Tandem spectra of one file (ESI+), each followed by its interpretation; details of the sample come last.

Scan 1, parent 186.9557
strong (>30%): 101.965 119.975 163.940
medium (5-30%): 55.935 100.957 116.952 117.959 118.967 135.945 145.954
Reads as inorganic or metal-containing ion. Retention time: 857 s.

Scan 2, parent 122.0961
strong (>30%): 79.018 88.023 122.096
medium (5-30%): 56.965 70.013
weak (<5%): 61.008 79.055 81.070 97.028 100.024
Tentative composition C8H12N+. This spectrum alone may not be enough to confirm it. Much of the strong signal is not assigned to this ion. Retention time: 858 s.

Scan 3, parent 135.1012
strong (>30%): 73.065 [C4H9O+]
medium (5-30%): 89.060 [C4H9O2+]
weak (<5%): 74.069 107.050
Likely 2-(2-Ethoxyethoxy)ethanol, CCOCCOCCO (C6H14O3, [M+H]+). Retention time: 859 s.
Ranked candidates for C6H14O3 [M+H]+: 2-(2-Ethoxyethoxy)ethanol, CCOCCOCCO 80%; other 20%

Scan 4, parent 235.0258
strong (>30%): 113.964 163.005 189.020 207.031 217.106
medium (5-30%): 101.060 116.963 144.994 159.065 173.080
Probably not a sample metabolite as such: iron adduct ion, FeC7H15O5+. Retention time: 859 s.

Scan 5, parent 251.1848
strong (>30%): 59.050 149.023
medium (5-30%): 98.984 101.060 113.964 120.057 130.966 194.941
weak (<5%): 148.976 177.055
Fragments with one fitting formula: 59.050 C3H7O+. Retention time: 859 s.

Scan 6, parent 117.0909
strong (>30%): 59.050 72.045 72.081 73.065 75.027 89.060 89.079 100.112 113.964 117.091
Tentative composition C6H13O2+. Retention time: 859 s.

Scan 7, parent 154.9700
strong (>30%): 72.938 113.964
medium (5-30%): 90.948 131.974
Reads as inorganic or metal-containing ion. Retention time: 860 s.

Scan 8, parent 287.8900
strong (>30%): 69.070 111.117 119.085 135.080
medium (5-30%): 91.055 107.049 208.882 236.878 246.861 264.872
Fragments with one fitting formula: 69.070 C5H9+. Retention time: 860 s.

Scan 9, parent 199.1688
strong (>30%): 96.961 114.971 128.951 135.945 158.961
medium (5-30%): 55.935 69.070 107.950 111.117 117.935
Tentative composition C12H23O2+. Much of the strong signal is not assigned to this ion. Retention time: 860 s.

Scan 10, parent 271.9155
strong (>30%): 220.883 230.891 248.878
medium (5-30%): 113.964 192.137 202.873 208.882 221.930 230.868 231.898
Reads as inorganic or metal-containing ion. Retention time: 860 s.

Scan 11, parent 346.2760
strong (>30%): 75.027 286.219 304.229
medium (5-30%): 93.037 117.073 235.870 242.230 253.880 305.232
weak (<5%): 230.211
Ranked ion formulas (unconfirmed): C19H40NO2S+ (64% of fragment height). Neutral losses: C3H6 to 304.229. Retention time: 861 s.

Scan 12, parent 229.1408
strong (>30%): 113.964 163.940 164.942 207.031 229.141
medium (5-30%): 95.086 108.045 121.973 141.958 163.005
Reads as inorganic or metal-containing ion. This scan alone may not settle the call. Retention time: 862 s.

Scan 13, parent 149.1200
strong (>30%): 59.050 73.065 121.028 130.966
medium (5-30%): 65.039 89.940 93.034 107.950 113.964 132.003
No annotation. Retention time: 863 s.

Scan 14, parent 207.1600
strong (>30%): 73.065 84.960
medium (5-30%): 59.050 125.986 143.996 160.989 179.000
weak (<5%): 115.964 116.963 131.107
Fragments with one fitting formula: 73.065 C4H9O+, 59.050 C3H7O+. Retention time: 863 s.

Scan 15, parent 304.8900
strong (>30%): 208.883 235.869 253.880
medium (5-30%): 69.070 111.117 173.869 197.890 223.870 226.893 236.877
Reads as inorganic or metal-containing ion. Retention time: 864 s.

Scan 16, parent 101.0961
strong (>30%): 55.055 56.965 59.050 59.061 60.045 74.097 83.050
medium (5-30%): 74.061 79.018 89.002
Likely formula C6H12O ([M+H]+, ion C6H13O+). Much of the strong signal is not assigned to this ion. Retention time: 864 s.

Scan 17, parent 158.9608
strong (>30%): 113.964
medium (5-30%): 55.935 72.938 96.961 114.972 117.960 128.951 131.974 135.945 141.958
Reads as inorganic or metal-containing ion. Retention time: 865 s.

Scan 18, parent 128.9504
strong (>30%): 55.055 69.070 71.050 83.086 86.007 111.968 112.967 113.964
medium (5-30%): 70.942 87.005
Unknown. Retention time: 865 s.

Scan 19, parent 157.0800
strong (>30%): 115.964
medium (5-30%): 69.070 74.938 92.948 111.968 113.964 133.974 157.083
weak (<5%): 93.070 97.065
Reads as inorganic or metal-containing ion. This scan alone may not settle the call. Retention time: 865 s.

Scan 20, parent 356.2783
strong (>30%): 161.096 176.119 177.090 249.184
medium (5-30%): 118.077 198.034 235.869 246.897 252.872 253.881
Ranked ion formulas (unconfirmed): C20H38NO4+ (43% of fragment height). Assuming C20H38NO4+: fragments: 177.090 C11H13O2+, 161.096 C11H13O+. Retention time: 865 s.

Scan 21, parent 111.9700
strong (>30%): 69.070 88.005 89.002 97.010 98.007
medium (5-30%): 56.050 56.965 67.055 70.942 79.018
Not annotated. Retention time: 866 s.

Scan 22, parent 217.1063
strong (>30%): 69.070 [C5H9+] 111.044 [C6H7O2+] 111.117 [C8H15+] 155.070 [C8H11O3+] 173.080 [C8H13O4+] 176.984 217.105 [C10H17O5+ (precursor)]
medium (5-30%): 83.049 [C5H7O+] 132.994 158.974
Likely formula C10H16O5 ([M+H]+, ion C10H17O5+). Retention time: 867 s.
Ranked candidates: Lactone G (AA-DEG), O=C1CCCCC(=O)OCCOCCO1 as [M+H]+ 30%; bis(2-hydroxyethyl) hexanedioate, O=C(CCCCC(=O)OCCO)OCCO as [M+H-H2O]+ 10%; 6-[2-(2-hydroxyethoxy)ethoxy]-6-oxohexanoic acid, O=C(O)CCCCC(=O)OCCOCCO as [M+H-H2O]+ 3%; other 57%

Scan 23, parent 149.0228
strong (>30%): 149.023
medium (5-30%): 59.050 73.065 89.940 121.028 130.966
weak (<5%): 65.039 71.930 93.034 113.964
Composition C8H5O3+; not identified further. Possibly formed in the source. Retention time: 867 s.

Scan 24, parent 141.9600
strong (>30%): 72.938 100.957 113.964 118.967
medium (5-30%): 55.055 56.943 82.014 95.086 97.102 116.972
No annotation. Retention time: 868 s.

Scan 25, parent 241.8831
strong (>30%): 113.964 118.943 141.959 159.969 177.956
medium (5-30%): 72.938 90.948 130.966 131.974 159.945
Reads as inorganic or metal-containing ion. Retention time: 868 s.

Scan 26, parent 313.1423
strong (>30%): 91.054 [C7H7+] 149.023 [C8H5O3+]
medium (5-30%): 174.900 202.894 220.905 230.889 248.900
weak (<5%): 84.960 92.058 192.910
Tentatively Benzyl butyl phthalate, CCCCOC(=O)c1ccccc1C(=O)OCc1ccccc1 or a related isomer (C19H20O4, [M+H]+). Retention time: 869 s.
Ranked candidates for C19H20O4 [M+H]+: Benzyl butyl phthalate, CCCCOC(=O)c1ccccc1C(=O)OCc1ccccc1 67%; other 33%

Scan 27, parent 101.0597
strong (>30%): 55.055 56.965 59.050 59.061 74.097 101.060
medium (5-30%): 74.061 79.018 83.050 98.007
[M+H]+ of C5H8O2; probably 5-valerolactone, O=C1CCCCO1 or a near isomer. Retention time: 870 s.

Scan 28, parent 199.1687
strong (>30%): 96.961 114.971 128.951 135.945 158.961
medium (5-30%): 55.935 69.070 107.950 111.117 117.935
Tentative composition C12H23O2+. Much of the strong signal is not assigned to this ion. Retention time: 871 s.

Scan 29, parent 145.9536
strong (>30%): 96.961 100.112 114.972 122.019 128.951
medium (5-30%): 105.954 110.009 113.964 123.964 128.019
Probably not a sample metabolite as such: chromium adduct ion, CrCH4NO4+. Retention time: 871 s.

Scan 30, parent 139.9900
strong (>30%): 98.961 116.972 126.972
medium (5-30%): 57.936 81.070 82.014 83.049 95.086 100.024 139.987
No confident match or formula. Retention time: 871 s.

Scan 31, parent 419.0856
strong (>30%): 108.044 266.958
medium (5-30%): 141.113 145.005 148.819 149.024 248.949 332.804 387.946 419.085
Reads as inorganic or metal-containing ion. This scan alone may not settle the call. Retention time: 872 s.

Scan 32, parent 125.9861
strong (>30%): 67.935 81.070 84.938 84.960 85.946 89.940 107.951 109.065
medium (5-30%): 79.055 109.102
Probably not a sample metabolite as such: calcium adduct ion, CaC3H4NO2+. This scan alone may not settle the call. Retention time: 873 s.

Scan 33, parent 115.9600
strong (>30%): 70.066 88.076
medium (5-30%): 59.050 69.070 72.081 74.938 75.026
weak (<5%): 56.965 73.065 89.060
No confident match or formula. Retention time: 873 s.

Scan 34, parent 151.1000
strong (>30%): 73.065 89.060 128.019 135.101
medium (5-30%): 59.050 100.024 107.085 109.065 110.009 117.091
Fragments with one fitting formula: 109.065 C7H9O+, 107.085 C8H11+. Retention time: 873 s.

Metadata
Listed for the study as a whole: Bacteria, Fungi
Mass spectrometer: Q Exactive Plus
Sample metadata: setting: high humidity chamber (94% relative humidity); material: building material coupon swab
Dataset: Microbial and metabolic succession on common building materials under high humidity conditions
